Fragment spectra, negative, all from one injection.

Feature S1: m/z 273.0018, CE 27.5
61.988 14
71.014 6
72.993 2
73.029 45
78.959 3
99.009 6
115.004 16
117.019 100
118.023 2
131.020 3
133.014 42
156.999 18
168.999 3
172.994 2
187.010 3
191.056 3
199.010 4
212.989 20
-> Candidate ion formulas, none certain: C6H10O10P- 0.84. Under C6H10O10P-: fragment formulas: 133.014 C4H5O5-, 117.019 C4H5O4-, 115.004 C4H3O4-, 99.009 C4H3O3-, 73.029 C3H5O2-, 71.014 C3H3O2-. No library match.

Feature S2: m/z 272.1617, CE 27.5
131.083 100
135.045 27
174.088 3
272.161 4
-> C12H22N3O4-; most likely C12H23N3O4 as [M-H]-. No structure assigned. Class: Carboxylic acids and derivatives.
Assigned peaks: 131.083: C5H11N2O2-; 135.045: C8H7O2-; 272.161: C12H22N3O4- (precursor)
Chance of each structure for C12H23N3O4 [M-H]-: Citrulline-C6:0, CCCCCC(=O)NC(CCCNC(N)=O)C(=O)O (in silico) (0.10); something else (0.90)

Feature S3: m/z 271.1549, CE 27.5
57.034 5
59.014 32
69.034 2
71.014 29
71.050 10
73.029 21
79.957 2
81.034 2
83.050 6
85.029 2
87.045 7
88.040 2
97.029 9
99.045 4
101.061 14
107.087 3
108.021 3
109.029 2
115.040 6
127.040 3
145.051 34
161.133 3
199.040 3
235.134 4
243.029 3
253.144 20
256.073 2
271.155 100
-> A weak lead: FA 14:2;O3, C14H24O5, [M-H]-.
Assigned peaks: 57.034: C3H5O-; 59.014: C2H3O2-; 69.034: C4H5O-; 71.014: C3H3O2-; 71.050: C4H7O-; 73.029: C3H5O2-; 81.034: C5H5O-; 83.050: C5H7O-; 85.029: C4H5O2-; 87.045: C4H7O2-; 97.029: C5H5O2-; 99.045: C5H7O2-; 101.061: C5H9O2-; 107.087: C8H11-; 109.029: C6H5O2-; 115.040: C5H7O3-; 127.040: C6H7O3-; 145.051: C6H9O4-; 161.133: C12H17-; 235.134: C14H19O3- loss of 2 H2O; 271.155: C14H23O5- (precursor)

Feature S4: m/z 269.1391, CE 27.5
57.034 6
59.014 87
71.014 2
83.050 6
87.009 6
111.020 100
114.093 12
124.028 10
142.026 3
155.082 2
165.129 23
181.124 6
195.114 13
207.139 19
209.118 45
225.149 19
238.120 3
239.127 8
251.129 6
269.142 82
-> Losses from the precursor: CO2 to 225.149, C2H4O2 to 209.118. By mass alone: 165.129 C11H17O-, 114.093 C6H12NO-, 87.009 C3H3O3-, 83.050 C5H7O-, 59.014 C2H3O2-, 57.034 C3H5O-. No confident formula. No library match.

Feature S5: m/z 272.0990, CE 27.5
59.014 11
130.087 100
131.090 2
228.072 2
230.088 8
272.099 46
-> Candidate ion formulas, none certain: C8H18NO9- 0.84. Under C8H18NO9-: peaks explained: 230.088 C6H16NO8-, 130.087 C6H12NO2-, 59.014 C2H3O2-. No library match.

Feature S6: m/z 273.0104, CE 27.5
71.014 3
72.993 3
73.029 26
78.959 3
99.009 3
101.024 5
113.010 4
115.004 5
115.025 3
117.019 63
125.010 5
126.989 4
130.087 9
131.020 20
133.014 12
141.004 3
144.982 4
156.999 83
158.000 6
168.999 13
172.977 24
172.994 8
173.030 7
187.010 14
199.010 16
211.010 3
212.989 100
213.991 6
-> Losses from the precursor: C2H4O2 to 212.989, C2H2O3 to 199.010, C3H2O3 to 187.010. No confident formula. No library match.

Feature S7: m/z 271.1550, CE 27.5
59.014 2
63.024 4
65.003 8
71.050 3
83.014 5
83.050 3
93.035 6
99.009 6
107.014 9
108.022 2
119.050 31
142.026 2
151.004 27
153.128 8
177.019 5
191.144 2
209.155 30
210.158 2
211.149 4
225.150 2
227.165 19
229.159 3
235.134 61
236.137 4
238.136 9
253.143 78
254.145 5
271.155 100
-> C14H23O5-; most likely C14H24O5 as [M-H]-. No structure assigned. Class: Fatty Acyls.
Assigned peaks: 63.024: C5H3-; 65.003: C4HO-; 83.014: C4H3O2-; 93.035: C6H5O-; 99.009: C4H3O3-; 119.050: C8H7O-; 153.128: C10H17O-; 209.155: C13H21O2- loss of CH2O3; 227.165: C13H23O3- loss of CO2; 235.134: C14H19O3- loss of 2 H2O; 271.155: C14H23O5- (precursor)
Chance of each structure for C14H24O5 [M-H]-: O=C(O)CCCCCCCCCC(=O)CCC(=O)O (in silico) (0.12); 4-(4-methyl-5-oxohexyl)heptanedioic acid, CC(=O)C(C)CCCC(CCC(=O)O)CCC(=O)O (0.04); something else (0.84)

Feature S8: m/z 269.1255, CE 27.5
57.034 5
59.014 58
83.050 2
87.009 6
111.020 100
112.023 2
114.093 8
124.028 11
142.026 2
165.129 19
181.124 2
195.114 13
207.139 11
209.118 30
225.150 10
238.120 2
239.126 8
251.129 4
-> Ion formula probably C11H17N4O4-.
Assigned peaks: 57.034: C3H5O-; 59.014: C2H3O2-; 87.009: C3H3O3-; 111.020: C4H3N2O2-; 114.093: C6H12NO-; 124.028: C5H4N2O2-•; 165.129: C9H15N3-•; 195.114: C10H15N2O2- loss of CH2N2O2; 209.118: C10H15N3O2-•

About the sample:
Source given for the study: Lycium chinense
Mass spectrometer: Q Exactive
Title: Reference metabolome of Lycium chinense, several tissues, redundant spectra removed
